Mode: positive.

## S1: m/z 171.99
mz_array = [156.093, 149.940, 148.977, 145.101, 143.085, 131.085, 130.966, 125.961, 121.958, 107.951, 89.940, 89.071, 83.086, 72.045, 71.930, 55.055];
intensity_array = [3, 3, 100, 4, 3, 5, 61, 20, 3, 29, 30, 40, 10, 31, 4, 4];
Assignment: Likely inorganic or metal-containing ion. (p = 0.80). RT = 173 s

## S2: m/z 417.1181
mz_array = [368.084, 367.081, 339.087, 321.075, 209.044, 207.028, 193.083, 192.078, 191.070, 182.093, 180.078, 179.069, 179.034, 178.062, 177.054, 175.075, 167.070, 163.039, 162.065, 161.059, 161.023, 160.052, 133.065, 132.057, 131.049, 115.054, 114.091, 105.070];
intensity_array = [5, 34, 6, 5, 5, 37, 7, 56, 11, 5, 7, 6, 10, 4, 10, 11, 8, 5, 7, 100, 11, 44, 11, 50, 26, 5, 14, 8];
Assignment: Low-mass fragments fit 115.054 C9H7+, 114.091 C6H12NO+, 105.070 C8H9+. RT = 175 s

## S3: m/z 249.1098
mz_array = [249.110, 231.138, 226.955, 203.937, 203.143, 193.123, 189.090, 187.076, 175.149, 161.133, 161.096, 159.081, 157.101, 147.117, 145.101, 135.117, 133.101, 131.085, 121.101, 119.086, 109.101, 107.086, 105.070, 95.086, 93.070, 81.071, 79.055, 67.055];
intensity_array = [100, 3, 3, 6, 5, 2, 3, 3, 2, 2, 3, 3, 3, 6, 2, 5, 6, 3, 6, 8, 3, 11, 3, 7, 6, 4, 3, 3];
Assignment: Low-mass fragments fit 119.086 C9H11+, 107.086 C8H11+, 95.086 C7H11+, 93.070 C7H9+, 81.071 C6H9+. RT = 181 s

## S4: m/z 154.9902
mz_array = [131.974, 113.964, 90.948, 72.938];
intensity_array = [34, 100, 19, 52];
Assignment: Likely inorganic or metal-containing ion. (p = 0.80). RT = 174 s

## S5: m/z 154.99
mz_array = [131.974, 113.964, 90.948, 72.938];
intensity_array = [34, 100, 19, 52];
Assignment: Likely inorganic or metal-containing ion. (p = 0.80). RT = 177 s

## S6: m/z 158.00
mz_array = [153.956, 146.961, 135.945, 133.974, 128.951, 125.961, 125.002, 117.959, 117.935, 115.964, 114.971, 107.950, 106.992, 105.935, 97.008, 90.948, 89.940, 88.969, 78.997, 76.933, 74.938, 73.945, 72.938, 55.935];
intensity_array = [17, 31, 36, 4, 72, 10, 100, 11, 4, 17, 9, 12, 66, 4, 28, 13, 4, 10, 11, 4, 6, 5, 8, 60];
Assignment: Likely inorganic or metal-containing ion. (p = 0.80). RT = 175 s

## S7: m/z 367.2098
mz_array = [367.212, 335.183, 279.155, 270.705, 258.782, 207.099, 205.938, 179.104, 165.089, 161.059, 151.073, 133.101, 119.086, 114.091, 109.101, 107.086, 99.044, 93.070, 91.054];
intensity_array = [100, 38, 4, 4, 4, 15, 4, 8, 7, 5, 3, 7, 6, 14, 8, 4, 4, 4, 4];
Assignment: Low-mass fragments fit 119.086 C9H11+, 114.091 C6H12NO+, 109.101 C8H13+, 107.086 C8H11+, 99.044 C5H7O2+. RT = 180 s

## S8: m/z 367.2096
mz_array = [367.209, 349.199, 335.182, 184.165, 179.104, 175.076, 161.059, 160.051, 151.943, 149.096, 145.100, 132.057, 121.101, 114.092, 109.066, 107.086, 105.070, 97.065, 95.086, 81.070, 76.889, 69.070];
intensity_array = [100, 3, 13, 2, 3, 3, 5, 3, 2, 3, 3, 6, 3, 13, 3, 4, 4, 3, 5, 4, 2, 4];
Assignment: Low-mass fragments fit 114.092 C6H12NO+, 105.070 C8H9+, 95.086 C7H11+, 81.070 C6H9+, 69.070 C5H9+. RT = 176 s

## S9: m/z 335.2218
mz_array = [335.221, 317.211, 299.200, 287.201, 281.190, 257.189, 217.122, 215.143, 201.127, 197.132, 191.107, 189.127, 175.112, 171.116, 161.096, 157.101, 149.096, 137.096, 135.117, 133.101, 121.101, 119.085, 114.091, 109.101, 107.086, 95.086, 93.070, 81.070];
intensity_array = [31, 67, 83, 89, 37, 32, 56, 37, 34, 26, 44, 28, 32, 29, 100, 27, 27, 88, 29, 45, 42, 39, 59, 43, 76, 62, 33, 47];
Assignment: Low-mass fragments fit 114.091 C6H12NO+, 109.101 C8H13+, 107.086 C8H11+, 95.086 C7H11+, 81.070 C6H9+. RT = 176 s

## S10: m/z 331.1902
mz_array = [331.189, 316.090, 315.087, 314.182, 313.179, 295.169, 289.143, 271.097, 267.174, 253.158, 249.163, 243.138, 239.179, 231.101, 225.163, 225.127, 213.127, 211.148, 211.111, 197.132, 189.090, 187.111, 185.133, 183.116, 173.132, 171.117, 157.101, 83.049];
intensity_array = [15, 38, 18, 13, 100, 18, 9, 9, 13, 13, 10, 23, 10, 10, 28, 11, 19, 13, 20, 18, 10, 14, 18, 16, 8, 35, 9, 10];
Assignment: Low-mass fragments fit 171.117 C13H15+, 83.049 C5H7O+. RT = 178 s

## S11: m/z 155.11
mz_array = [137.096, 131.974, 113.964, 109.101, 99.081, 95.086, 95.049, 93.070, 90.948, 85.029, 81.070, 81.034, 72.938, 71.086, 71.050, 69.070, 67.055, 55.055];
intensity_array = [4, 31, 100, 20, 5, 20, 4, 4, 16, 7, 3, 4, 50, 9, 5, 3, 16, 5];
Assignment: Unknown. RT = 180 s

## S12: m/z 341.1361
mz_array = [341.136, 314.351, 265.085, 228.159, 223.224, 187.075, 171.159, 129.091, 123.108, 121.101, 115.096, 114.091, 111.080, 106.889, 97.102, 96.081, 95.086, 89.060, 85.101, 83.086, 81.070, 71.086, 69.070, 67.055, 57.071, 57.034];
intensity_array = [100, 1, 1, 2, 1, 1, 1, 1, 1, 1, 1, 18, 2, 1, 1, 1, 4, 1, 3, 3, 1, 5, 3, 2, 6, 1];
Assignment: Low-mass fragments fit 114.091 C6H12NO+, 95.086 C7H11+, 85.101 C6H13+, 71.086 C5H11+, 57.071 C4H9+. RT = 178 s

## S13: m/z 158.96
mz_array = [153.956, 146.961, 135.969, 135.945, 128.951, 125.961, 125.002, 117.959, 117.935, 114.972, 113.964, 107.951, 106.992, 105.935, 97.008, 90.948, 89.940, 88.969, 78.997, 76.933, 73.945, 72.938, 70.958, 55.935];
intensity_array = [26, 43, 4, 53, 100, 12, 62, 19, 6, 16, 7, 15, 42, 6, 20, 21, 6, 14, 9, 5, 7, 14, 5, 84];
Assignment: Likely inorganic or metal-containing ion. (p = 0.80). RT = 180 s

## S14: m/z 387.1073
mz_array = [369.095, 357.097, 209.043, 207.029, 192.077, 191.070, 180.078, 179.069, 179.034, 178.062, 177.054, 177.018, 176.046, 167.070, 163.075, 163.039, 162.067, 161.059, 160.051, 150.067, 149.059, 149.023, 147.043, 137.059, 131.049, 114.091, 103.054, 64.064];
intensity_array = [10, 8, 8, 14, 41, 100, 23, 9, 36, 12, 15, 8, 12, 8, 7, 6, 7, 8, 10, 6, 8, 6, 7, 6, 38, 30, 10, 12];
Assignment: Low-mass fragments fit 114.091 C6H12NO+, 103.054 C8H7+. RT = 174 s

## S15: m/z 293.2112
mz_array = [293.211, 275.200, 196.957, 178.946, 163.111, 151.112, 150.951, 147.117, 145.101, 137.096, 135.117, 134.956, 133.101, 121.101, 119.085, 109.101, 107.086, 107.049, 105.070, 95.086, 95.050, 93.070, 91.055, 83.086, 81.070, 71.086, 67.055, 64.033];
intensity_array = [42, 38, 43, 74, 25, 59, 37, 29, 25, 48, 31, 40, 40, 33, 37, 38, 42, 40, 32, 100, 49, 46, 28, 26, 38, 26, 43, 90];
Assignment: Low-mass fragments fit 151.112 C10H15O+, 95.086 C7H11+, 95.050 C6H7O+, 93.070 C7H9+, 67.055 C5H7+. RT = 177 s

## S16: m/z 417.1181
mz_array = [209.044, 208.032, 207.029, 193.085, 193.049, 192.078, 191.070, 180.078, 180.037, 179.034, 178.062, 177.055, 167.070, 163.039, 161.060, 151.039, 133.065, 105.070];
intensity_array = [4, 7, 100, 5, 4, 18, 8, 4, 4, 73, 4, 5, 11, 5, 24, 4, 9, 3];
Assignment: No confident match or formula. RT = 179 s

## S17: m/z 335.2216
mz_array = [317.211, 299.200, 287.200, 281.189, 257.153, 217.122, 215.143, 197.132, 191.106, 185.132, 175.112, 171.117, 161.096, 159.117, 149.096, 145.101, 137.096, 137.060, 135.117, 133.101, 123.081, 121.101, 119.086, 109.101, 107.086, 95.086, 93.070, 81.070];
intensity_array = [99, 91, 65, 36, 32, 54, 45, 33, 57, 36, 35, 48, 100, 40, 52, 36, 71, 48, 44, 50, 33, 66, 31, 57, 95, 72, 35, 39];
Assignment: Low-mass fragments fit 171.117 C13H15+, 137.096 C9H13O+, 109.101 C8H13+, 107.086 C8H11+, 95.086 C7H11+. RT = 179 s

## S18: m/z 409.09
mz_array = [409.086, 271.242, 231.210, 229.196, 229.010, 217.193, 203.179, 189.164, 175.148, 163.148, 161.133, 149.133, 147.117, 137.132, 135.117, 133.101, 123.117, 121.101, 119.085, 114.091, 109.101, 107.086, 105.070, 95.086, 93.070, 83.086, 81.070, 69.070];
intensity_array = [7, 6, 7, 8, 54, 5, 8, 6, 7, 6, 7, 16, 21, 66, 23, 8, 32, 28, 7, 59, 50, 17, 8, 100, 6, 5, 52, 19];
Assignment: Low-mass fragments fit 137.132 C10H17+, 114.091 C6H12NO+, 109.101 C8H13+, 95.086 C7H11+, 81.070 C6H9+. RT = 178 s

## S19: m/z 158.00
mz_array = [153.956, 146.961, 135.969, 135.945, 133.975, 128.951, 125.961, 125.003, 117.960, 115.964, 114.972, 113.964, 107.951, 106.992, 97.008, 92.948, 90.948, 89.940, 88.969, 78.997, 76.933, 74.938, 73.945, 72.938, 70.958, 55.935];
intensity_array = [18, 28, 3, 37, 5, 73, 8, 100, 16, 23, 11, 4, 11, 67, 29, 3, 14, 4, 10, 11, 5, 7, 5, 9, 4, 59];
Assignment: Likely inorganic or metal-containing ion. (p = 0.80). RT = 181 s

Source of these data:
Sample origin: Euphorbiaceae
MS platform: Q-Exactive Plus
Preparation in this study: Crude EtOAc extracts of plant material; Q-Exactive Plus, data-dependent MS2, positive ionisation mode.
Material: plant crude extract
Extract: ethyl acetate
Method: Q-Exactive Plus, ddMS2, positive mode
Setting: New Caledonia
Study: New Caledonian Euphorbiaceae part1
Keywords: euphorbiaceae, new-caledonia
MassIVE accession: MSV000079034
